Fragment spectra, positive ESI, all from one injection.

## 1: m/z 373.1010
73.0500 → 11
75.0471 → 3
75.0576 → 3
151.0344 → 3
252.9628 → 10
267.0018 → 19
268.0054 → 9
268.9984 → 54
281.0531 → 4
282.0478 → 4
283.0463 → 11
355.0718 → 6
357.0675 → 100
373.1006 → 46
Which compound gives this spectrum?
Not annotated. RT 3.9 min.

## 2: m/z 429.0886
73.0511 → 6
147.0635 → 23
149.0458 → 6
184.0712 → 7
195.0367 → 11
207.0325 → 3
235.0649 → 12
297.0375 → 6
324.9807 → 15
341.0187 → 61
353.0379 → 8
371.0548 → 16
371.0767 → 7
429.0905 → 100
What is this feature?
Likely siloxane background ion. Confidence 0.95. RT 3.9 min.

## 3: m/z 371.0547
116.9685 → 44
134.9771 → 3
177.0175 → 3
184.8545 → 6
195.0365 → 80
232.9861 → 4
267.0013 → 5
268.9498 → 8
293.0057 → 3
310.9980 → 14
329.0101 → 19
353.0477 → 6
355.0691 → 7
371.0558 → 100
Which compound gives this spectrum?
Likely metal adduct ion. Confidence 0.78. RT 4.4 min.

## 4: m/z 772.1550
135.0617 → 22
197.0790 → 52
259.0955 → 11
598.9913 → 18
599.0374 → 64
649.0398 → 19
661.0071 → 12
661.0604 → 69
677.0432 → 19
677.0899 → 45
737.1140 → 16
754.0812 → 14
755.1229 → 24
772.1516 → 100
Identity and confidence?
Neutral losses: NH3 to 755.1229, H2O + NH3 to 737.1140. RT 4.4 min.

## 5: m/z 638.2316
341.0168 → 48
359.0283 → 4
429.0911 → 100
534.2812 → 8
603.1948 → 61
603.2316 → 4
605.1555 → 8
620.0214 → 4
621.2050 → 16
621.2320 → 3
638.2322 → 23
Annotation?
Likely siloxane background ion. Confidence 0.95. RT 4.5 min.

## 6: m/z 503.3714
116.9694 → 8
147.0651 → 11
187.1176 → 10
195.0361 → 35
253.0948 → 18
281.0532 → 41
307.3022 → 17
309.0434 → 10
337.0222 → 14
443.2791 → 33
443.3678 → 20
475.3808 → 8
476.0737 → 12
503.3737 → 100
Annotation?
Ion formula probably C31H51O5+. This scan alone may not settle the call. RT 4.6 min.

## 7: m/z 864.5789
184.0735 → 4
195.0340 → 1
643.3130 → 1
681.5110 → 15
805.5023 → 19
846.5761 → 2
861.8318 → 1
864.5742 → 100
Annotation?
Ion formula probably C46H84NNaO10P+. Class: Glycerophospholipids. Confidence 0.55. RT 4.7 min.
Assigned peaks: 805.5023: C43H75NaO10P+ (C3H9N lost) | 864.5742: C46H84NNaO10P+ precursor

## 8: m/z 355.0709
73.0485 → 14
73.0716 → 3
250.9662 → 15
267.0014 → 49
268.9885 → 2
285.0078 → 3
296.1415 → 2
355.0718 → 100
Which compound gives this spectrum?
Likely siloxane background ion. Confidence 0.95. RT 4.8 min.

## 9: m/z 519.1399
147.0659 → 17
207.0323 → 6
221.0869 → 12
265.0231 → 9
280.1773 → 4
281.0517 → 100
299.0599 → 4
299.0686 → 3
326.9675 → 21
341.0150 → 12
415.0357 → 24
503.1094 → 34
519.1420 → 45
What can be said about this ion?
Likely siloxane background ion. Confidence 0.95. RT 4.8 min.

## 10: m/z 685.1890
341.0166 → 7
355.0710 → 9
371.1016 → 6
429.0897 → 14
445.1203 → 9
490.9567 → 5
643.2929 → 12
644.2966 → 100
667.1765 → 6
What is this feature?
Likely siloxane background ion. This scan alone may not settle the call. Confidence 0.93. RT 4.8 min.

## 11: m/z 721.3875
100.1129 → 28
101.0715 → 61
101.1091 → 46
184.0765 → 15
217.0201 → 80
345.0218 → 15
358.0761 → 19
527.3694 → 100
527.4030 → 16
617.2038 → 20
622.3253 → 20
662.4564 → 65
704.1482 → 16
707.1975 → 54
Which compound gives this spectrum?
Fragments with one fitting formula: 101.0715 C4H9N2O+, 100.1129 C6H14N+. RT 4.8 min.

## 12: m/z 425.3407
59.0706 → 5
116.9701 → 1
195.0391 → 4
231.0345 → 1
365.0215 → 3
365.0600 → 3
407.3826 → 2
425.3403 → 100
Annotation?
Ion formula probably C27H46NaO2+. Another ion of the same compound would help confirm this. RT 5.0 min.

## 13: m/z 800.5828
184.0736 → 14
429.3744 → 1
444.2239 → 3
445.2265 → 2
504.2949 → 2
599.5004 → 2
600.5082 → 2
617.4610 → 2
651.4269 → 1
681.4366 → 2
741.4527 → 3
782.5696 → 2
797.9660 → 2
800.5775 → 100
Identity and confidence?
Likely the lipid PC 36:3;O (C44H82NO9P, [M+H]+). Confidence 0.73. RT 5.2 min.
Assigned peaks: 184.0736: C5H15NO4P+ | 429.3744: C29H49O2+ | 445.2265: C21H36NO7P+• | 782.5696: C44H81NO8P+ (H2O lost) | 800.5775: C44H83NO9P+ precursor

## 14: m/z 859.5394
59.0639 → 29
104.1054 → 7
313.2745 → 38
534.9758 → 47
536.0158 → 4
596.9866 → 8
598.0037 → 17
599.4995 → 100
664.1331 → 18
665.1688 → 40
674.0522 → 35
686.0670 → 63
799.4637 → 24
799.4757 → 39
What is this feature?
Likely the lipid PI 36:4 (C45H79O13P, [M+H]+). RT 5.3 min.

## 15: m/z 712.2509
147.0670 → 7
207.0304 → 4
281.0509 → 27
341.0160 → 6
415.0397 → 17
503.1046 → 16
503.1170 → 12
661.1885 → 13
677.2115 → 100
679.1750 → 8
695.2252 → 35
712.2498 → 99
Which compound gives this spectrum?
Neutral losses: NH3 to 695.2252, H2O + NH3 to 677.2115. RT 5.3 min.

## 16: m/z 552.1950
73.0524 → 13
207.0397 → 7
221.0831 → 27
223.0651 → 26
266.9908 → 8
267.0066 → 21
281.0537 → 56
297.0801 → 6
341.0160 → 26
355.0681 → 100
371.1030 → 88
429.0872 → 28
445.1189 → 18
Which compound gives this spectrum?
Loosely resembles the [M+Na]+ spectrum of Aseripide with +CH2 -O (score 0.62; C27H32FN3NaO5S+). RT 5.4 min.

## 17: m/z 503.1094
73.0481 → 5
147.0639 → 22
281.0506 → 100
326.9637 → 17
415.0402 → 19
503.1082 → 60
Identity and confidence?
Likely siloxane background ion. Confidence 0.95. RT 5.5 min.

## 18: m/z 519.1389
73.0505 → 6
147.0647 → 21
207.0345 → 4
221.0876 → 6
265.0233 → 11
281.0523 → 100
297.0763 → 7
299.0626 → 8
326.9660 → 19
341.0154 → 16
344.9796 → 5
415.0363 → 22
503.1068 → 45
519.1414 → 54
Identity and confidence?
Likely siloxane background ion. Confidence 0.95. RT 5.5 min.

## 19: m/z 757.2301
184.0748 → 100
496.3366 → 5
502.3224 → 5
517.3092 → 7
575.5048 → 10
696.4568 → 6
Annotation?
No confident match or formula. RT 6.2 min.

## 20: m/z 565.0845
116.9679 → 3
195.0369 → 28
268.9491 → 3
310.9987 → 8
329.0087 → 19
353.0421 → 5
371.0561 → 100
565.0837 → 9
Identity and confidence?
Candidate ion formulas, none certain: C16H27N2O16P2+, score 0.11. RT 6.6 min.

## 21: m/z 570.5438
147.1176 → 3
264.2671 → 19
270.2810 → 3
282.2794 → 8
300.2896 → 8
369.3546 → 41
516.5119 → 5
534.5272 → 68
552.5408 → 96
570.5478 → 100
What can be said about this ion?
Likely inorganic or metal-containing ion. Confidence 0.80. RT 6.6 min.

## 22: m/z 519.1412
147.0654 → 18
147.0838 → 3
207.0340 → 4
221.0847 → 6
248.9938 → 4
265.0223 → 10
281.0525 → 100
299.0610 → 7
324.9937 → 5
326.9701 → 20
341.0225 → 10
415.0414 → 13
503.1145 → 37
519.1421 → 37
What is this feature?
Likely siloxane background ion. Confidence 0.95. RT 6.7 min.

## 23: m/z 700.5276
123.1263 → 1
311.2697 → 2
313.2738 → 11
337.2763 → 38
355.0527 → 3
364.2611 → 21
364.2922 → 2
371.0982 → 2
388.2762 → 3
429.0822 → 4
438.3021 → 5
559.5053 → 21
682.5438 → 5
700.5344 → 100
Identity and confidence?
Tentatively the lipid PE O-34:3 (C39H74NO7P, [M+H]+). Confidence 0.55. RT 6.7 min.
Assigned peaks: 313.2738: C19H37O3+ | 337.2763: C21H37O3+ | 364.2611: C18H39NO4P+ | 438.3021: C21H45NO6P+ | 700.5344: C39H75NO7P+ precursor

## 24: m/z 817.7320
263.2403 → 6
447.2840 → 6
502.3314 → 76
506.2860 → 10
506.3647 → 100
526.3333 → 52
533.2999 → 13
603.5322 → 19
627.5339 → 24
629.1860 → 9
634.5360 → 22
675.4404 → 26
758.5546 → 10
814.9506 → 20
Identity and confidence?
Ion formula probably C52H97O6+. RT 6.8 min.

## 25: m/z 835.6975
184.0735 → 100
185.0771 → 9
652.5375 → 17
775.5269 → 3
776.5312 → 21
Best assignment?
Ion formula probably C46H96N2O8P+. Confidence 0.78. RT 7.0 min.
Assigned peaks: 184.0735: C5H15NO4P+

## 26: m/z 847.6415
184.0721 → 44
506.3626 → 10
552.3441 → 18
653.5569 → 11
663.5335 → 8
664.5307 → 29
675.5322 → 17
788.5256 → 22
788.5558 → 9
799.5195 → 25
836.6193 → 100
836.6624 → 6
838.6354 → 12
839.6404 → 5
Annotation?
Ion formula probably C50H89NO7P+. What was isolated is the M+1 isotope of that ion. RT 7.1 min.

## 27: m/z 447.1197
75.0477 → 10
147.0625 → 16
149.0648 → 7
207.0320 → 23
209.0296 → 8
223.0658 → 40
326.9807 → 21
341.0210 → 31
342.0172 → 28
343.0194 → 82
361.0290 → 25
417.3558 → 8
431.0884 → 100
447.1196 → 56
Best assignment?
Likely metal adduct ion. Confidence 0.56. RT 7.2 min.

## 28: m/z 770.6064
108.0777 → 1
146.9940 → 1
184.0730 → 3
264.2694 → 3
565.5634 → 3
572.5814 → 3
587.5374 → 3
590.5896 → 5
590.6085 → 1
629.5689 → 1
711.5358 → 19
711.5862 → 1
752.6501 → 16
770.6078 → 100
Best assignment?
C42H86NNaO7P+; most likely C42H86NO7P as [M+Na]+. No structure assigned. Confidence 0.75. RT 7.6 min.
Assigned peaks: 108.0777: C5H11NNa+ | 264.2694: C18H34N+ | 565.5634: C40H71N+• | 572.5814: C39H74NO+ (C3H12NaO6P lost) | 711.5358: C39H77NaO7P+ (C3H9N lost) | 770.6078: C42H86NNaO7P+ precursor

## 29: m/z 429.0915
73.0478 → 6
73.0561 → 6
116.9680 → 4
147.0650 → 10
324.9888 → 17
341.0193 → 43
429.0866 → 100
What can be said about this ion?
Likely siloxane background ion. Confidence 0.95. RT 7.7 min.

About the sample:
Species: Rattus norvegicus
Method: QTOF positive mode
Material: plasma
Dataset: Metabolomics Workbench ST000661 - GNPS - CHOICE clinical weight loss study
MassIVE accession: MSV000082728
